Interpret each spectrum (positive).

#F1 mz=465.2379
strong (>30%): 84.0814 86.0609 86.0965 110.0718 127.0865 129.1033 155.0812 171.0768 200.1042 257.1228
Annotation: Low-mass fragments fit 171.0768 C7H11N2O3+, 129.1033 C6H13N2O+, 86.0965 C5H12N+, 86.0609 C4H8NO+, 84.0814 C5H10N+. Retention time: 135 s.

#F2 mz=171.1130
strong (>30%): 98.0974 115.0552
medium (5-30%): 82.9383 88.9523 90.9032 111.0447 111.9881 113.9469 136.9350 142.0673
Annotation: Best ion formula, uncertain: C8H15N2O2+. Much of the strong signal is not assigned to this ion. Retention time: 126 s.

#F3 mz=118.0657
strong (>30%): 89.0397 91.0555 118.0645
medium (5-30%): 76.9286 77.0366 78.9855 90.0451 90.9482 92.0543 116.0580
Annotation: Composition C8H8N+; not identified further. This scan alone may not settle the call. Confidence 0.97. Retention time: 127 s.
Peak assignments: 91.0555 = C7H7+; 89.0397 = C7H5+

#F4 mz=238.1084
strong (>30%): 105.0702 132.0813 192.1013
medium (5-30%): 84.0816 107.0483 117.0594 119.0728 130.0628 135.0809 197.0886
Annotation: C12H16NO4+; most likely C12H15NO4 as [M+H]+. No structure assigned. Confidence 0.87. Retention time: 133 s.
Peak assignments: 192.1013 = C11H14NO2+; 135.0809 = C9H11O+; 132.0813 = C9H10N+; 119.0728 = C8H9N+•; 105.0702 = C8H9+; 84.0816 = C5H10N+

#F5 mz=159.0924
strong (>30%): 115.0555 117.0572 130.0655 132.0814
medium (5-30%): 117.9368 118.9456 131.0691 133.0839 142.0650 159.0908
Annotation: C10H11N2+; most likely C10H10N2 as [M+H]+. No structure assigned. Likely class: Indoles and derivatives. This scan alone may not settle the call. Confidence 0.87. Retention time: 125 s.
Peak assignments: 159.0908 = C10H11N2+ precursor; 142.0650 = C10H8N+; 132.0814 = C9H10N+; 130.0655 = C9H8N+; 117.0572 = C8H7N+•; 115.0555 = C9H7+
Structure candidates for C10H10N2 [M+H]+, most likely first: 1,2,3,4-tetrahydropyrrolo[2,3-b]indole, c1ccc2c3c([nH]c2c1)NCC3: 35%; 3-(aziridin-2-yl)-1H-indole, c1ccc2c(C3CN3)c[nH]c2c1: 13%; 2-(1H-indol-3-yl)ethanimine, N=CCc1c[nH]c2ccccc12: 7%; none of these: 45%

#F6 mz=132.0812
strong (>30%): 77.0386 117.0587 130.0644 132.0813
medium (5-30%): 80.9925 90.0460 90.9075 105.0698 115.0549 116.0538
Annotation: Composition C9H10N+; not identified further. This scan alone may not settle the call. Retention time: 128 s.

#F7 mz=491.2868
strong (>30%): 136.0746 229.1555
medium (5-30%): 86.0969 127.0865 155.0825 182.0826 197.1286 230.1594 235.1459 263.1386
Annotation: Best ion formula, uncertain: C25H39N4O6+. Confidence 0.66. Retention time: 157 s.
Peak assignments: 263.1386 = C14H19N2O3+; 235.1459 = C13H19N2O2+; 229.1555 = C11H21N2O3+; 197.1286 = C10H17N2O2+; 182.0826 = C9H12NO3+; 155.0825 = C7H11N2O2+; 136.0746 = C6H8N4+•; 127.0865 = C6H11N2O+; 86.0969 = C5H12N+
Structure candidates for C25H38N4O6 [M+H]+, most likely first: tyrosyl-l-valyl-l-prolyl-l-leucine, CC(C)CC(NC(=O)C1CCCN1C(=O)C(NC(=O)C(N)Cc1ccc(O)cc1)C(C)C)C(=O)O: 34%; CCC(C)C(NC(=O)C1CCCN1C(=O)C(NC(=O)C(N)Cc1ccc(O)cc1)C(C)C)C(=O)O (in silico): 3%; none of these: 63%

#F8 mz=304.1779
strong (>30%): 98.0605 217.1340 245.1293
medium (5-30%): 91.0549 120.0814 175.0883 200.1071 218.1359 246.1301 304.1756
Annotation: Likely N=C(N)NCCCC1NC(=O)C(Cc2ccccc2)NC1=O or a close isomer (C15H21N5O2, [M+H]+). Likely class: Carboxylic acids and derivatives. Confidence 0.72. Retention time: 130 s.
Peak assignments: 304.1756 = C15H22N5O2+ precursor; 245.1293 = C14H17N2O2+; 217.1340 = C13H17N2O+; 200.1071 = C13H14NO+; 120.0814 = C8H10N+; 98.0605 = C5H8NO+; 91.0549 = C7H7+
Structure candidates for C15H21N5O2 [M+H]+, most likely first: N=C(N)NCCCC1NC(=O)C(Cc2ccccc2)NC1=O: 72%; none of these: 28%

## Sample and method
Source given for the study: multiple bacteria species
MS platform: maXis
This injection: medium: fecal culture medium with bile salts; extract: methanol; time: 72 h anaerobic incubation; strain: Acidaminococcus sp. D21; method: polar C18 reverse phase, positive ESI, maXis Q-ToF; material: bacterial culture
Title: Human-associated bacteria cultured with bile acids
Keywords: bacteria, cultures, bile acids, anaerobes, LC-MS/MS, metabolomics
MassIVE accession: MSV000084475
